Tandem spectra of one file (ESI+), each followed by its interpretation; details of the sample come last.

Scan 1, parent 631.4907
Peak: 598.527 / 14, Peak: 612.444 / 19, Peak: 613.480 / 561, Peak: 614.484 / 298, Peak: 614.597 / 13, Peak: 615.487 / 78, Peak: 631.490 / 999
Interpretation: Precursor loses H2O to 613.480. Tentative formulas, best first: C39H67O6+ (score 0.88, explains 44%). If right, neutral C39H66O6, [M+H]+. Retention time: 772 s.

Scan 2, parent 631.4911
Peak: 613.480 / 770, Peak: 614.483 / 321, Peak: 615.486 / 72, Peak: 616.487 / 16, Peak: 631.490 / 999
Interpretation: Precursor loses H2O to 613.480. Tentative formulas, best first: C34H67N2O8+ (score 0.11, explains 75%). Retention time: 774 s.

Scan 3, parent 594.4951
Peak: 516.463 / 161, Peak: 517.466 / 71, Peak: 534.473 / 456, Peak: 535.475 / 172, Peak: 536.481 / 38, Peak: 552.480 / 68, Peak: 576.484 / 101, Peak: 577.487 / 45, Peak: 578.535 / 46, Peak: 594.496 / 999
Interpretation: Precursor loses H2O to 576.484, C2H4O2 to 534.473. Retention time: 774 s.

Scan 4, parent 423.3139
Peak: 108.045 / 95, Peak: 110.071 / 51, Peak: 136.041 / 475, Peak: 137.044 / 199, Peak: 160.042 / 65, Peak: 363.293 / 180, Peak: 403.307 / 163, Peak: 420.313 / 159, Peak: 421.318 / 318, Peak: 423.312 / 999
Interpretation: Precursor loses HF to 403.307, C2H4O2 to 363.293. Retention time: 777 s.

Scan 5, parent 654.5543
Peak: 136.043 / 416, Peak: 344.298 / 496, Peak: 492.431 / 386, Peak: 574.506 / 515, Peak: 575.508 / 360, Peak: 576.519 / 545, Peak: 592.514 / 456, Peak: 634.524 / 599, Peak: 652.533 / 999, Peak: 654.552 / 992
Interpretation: No confident match or formula. Retention time: 781 s.

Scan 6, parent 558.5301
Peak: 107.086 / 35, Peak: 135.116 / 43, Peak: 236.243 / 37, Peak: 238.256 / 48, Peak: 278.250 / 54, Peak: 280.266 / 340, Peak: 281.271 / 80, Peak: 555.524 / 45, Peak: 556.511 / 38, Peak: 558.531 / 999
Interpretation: Low-mass fragments fit 135.116 C10H15+, 107.086 C8H11+. Retention time: 782 s.

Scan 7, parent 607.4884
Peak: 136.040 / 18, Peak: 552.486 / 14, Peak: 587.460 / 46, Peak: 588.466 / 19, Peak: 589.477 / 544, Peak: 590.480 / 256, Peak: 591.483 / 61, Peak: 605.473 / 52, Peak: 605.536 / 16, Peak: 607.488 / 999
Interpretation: Precursor loses H2O to 589.477. Tentative formulas, best first: C32H67N2O8+ (score 0.79, explains 66%). If right, neutral C32H66N2O8, [M+H]+. Retention time: 785 s.

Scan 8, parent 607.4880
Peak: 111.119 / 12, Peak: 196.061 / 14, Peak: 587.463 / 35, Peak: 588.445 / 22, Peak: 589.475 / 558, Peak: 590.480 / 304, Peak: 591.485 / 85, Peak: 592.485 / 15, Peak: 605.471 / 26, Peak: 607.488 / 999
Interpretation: Precursor loses H2O to 589.475. Tentative formulas, best first: C32H67N2O8+ (score 0.63, explains 56%). If right, neutral C32H66N2O8, [M+H]+. Retention time: 787 s.

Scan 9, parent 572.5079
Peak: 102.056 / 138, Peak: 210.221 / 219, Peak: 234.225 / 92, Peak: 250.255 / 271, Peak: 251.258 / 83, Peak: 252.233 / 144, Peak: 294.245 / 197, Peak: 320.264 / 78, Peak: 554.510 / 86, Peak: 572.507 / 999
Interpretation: Unassigned. Retention time: 787 s.

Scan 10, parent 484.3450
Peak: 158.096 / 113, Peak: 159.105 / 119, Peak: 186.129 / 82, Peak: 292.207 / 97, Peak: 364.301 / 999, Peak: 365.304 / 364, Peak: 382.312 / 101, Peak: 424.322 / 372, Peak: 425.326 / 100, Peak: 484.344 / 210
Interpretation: Precursor loses C2H4O2 to 424.322. Low-mass fragments fit 158.096 C11H12N+. Retention time: 788 s.

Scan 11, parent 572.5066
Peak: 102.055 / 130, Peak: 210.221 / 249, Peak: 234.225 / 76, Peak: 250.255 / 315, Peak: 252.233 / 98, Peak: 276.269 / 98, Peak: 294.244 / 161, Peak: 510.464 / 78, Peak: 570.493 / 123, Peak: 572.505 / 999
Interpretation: Low-mass fragments fit 102.055 C4H8NO2+. Retention time: 788 s.

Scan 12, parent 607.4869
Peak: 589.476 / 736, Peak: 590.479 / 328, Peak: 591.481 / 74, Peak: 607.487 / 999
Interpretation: Precursor loses H2O to 589.476. Tentative formulas, best first: C44H63O+ (score 0.66, explains 75%). If right, neutral C44H62O, [M+H]+. Retention time: 791 s.

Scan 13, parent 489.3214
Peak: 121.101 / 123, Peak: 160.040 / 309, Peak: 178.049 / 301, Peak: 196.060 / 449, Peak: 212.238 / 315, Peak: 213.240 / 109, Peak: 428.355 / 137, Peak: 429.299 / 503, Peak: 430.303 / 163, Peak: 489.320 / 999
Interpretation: Precursor loses C2H4O2 to 429.299. Low-mass fragments fit 121.101 C9H13+. Retention time: 791 s.

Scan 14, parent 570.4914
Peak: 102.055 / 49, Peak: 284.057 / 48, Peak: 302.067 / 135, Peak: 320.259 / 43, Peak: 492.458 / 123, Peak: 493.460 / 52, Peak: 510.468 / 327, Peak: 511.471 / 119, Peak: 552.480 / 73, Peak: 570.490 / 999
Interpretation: Precursor loses H2O to 552.480, C2H4O2 to 510.468. Low-mass fragments fit 102.055 C4H8NO2+. Retention time: 791 s.

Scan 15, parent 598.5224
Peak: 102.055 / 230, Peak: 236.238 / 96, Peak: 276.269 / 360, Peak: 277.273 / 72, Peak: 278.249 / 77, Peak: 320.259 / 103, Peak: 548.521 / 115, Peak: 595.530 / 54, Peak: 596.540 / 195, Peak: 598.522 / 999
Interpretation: Low-mass fragments fit 102.055 C4H8NO2+. Retention time: 794 s.

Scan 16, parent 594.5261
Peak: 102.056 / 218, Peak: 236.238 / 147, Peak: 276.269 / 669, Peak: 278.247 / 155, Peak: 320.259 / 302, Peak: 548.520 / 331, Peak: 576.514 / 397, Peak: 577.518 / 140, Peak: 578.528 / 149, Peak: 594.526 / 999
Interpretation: Precursor loses H2O to 576.514, CH2O2 to 548.520. Tentative formulas, best first: C40H68NO2+ (score 0.69, explains 64%); C37H72NO2S+ (score 0.10, explains 63%). If right, neutral C40H67NO2, [M+H]+. If C40H68NO2+: fragment formulas: 576.514 C40H66NO+, 548.520 C39H66N+, 320.259 C20H34NO2+, 278.247 C18H32NO+, 276.269 C19H34N+. Retention time: 795 s.

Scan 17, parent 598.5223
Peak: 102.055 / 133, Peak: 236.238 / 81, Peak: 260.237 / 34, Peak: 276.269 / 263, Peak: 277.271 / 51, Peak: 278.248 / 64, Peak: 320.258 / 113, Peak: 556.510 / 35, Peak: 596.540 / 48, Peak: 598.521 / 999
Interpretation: Precursor loses C2H2O to 556.510. Low-mass fragments fit 102.055 C4H8NO2+. Retention time: 796 s.

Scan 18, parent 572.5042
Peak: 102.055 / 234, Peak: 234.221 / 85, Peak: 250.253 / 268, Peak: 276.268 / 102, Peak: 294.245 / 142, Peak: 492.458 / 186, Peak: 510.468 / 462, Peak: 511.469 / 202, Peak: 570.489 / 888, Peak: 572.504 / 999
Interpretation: Low-mass fragments fit 102.055 C4H8NO2+. Tentative formulas, best first: C37H66NO3+ (score 0.44, explains 75%). Retention time: 796 s.

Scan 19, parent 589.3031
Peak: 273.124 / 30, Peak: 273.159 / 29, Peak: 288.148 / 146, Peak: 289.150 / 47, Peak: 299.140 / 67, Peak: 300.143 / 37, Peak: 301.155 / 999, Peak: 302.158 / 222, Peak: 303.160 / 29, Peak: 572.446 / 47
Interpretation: Tentatively CCC1=C(C)C(=O)NC1=Cc1[nH]c(Cc2[nH]c(CC3=NC(=O)C(C)=C3CC)c(CCC(=O)O)c2C)c(C)c1CCC(=O)O or a related isomer (C33H40N4O6, [M+H]+). Likely class: Tetrapyrroles and derivatives. Retention time: 796 s.
Possible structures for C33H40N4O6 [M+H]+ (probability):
CCC1=C(C)C(=Cc2[nH]c(Cc3[nH]c(C=C4NC(=O)C(CC)=C4C)c(C)c3CCC(=O)O)c(CCC(=O)O)c2C)NC1=O (0.25)
CCC1=C(C)C(=Cc2[nH]c(Cc3[nH]c(C=C4NC(=O)C(C)=C4CC)c(C)c3CCC(=O)O)c(CCC(=O)O)c2C)NC1=O (0.20)
CCC1=C(C)C(=O)N=C1Cc1[nH]c(Cc2[nH]c(CC3=NC(=O)C(C)=C3CC)c(C)c2CCC(=O)O)c(CCC(=O)O)c1C (0.06)
CCC1=C(C)C(=O)NC1=Cc1[nH]c(Cc2[nH]c(CC3=NC(=O)C(C)=C3CC)c(CCC(=O)O)c2C)c(C)c1CCC(=O)O (0.04)
something else (0.45)
Peak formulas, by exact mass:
288.148 C19H18N3+

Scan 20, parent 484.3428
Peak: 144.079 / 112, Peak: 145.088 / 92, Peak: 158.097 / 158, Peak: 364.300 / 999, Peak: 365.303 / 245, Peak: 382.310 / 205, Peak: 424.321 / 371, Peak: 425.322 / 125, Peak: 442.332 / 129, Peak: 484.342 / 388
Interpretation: Precursor loses C2H2O to 442.332, C2H4O2 to 424.321. Retention time: 799 s.

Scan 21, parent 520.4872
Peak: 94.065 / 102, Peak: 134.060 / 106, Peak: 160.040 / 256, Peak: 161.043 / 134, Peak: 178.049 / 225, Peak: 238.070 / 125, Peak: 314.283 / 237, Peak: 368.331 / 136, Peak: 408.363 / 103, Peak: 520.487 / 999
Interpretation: Low-mass fragments fit 94.065 C6H8N+. Retention time: 799 s.

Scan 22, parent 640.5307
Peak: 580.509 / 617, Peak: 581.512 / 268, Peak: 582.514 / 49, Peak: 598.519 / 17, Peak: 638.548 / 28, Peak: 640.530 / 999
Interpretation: Likely inorganic or metal-containing ion. Retention time: 801 s.

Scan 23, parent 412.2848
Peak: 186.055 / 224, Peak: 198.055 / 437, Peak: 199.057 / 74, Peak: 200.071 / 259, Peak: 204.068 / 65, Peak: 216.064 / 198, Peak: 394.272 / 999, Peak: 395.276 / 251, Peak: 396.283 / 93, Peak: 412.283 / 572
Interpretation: Likely formula C26H37NO3 ([M+H]+, ion C26H38NO3+). Retention time: 801 s.
Peak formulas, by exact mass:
186.055 C11H8NO2+
198.055 C12H8NO2+
200.071 C12H10NO2+
216.064 C12H10NO3+ (loss of C14H28)
394.272 C26H36NO2+ (loss of H2O)
412.283 C26H38NO3+ precursor

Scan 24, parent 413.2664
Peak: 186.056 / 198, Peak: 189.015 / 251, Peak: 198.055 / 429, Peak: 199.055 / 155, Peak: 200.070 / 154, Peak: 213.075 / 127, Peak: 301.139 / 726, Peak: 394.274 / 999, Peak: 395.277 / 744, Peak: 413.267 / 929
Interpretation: Ion formula C24H38NaO4+; adduct and structure open. This scan alone may not settle the call. Much of the strong signal is not assigned to this ion. Retention time: 804 s.

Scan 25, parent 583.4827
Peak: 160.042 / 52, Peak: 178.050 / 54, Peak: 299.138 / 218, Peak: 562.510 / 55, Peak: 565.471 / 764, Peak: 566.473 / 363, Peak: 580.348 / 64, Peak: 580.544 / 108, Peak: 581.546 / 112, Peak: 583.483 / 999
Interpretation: Precursor loses H2O to 565.471. Retention time: 805 s.

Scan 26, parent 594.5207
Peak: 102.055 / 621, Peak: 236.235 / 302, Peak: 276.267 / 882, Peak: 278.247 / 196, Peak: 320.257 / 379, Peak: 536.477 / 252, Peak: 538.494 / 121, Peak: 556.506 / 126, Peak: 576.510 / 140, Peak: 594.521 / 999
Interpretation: Precursor loses H2O to 576.510. Tentative formulas, best first: C40H68NO2+ (score 0.88, explains 89%). If C40H68NO2+: main product ions: 576.510 C40H66NO+, 556.506 C37H66NO2+, 538.494 C37H64NO+, 536.477 C37H62NO+, 320.257 C20H34NO2+, 278.247 C18H32NO+, 276.267 C19H34N+, 236.235 C16H30N+, 102.055 C4H8NO2+. Retention time: 809 s.

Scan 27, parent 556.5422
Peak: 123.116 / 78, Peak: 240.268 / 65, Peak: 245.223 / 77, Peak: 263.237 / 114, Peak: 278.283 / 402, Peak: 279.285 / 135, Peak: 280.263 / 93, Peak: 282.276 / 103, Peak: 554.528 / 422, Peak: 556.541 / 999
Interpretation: Low-mass fragments fit 123.116 C9H15+. Retention time: 809 s.

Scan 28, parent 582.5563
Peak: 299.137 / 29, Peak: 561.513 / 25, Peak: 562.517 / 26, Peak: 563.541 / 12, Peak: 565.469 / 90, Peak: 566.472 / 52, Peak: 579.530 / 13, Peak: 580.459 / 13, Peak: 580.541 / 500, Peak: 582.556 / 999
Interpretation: Likely inorganic or metal-containing ion. Retention time: 810 s.

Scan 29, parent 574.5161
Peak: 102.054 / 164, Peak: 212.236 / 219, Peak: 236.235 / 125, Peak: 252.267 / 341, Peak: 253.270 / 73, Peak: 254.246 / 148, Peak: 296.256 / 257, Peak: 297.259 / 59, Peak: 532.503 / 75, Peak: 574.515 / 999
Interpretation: Precursor loses C2H2O to 532.503. Tentative formulas, best first: C37H68NO3+ (score 0.69, explains 67%). If C37H68NO3+: peaks explained: 532.503 C35H66NO2+, 296.256 C18H34NO2+, 254.246 C16H32NO+, 252.267 C17H34N+, 236.235 C16H30N+, 212.236 C14H30N+, 102.054 C4H8NO2+. Retention time: 812 s.

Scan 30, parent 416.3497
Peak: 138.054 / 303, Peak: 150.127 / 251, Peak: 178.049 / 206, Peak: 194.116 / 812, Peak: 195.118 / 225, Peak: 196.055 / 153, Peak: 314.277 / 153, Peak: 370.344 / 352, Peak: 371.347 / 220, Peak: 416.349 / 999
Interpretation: Ion formula probably C27H46NO2+. This scan alone may not settle the call. Retention time: 812 s.
Possible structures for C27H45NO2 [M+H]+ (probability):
Tomatidine, CC1CCC2(NC1)OC1CC3C4CCC5CC(O)CCC5(C)C4CCC3(C)C1C2C (0.19)
Teinemine, CC1CCC(C(C)C2C(O)CC3C4CC=C5CC(O)CCC5(C)C4CCC32C)NC1 (0.04)
something else (0.77)
Peak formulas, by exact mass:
138.054 C7H8NO2+
150.127 C10H16N+
194.116 C11H16NO2+
370.344 C26H44N+ (loss of CH2O2)
416.349 C27H46NO2+ precursor

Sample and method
The study covers: Homo sapiens, Rattus norvegicus
Acquired on: maXis
Preparation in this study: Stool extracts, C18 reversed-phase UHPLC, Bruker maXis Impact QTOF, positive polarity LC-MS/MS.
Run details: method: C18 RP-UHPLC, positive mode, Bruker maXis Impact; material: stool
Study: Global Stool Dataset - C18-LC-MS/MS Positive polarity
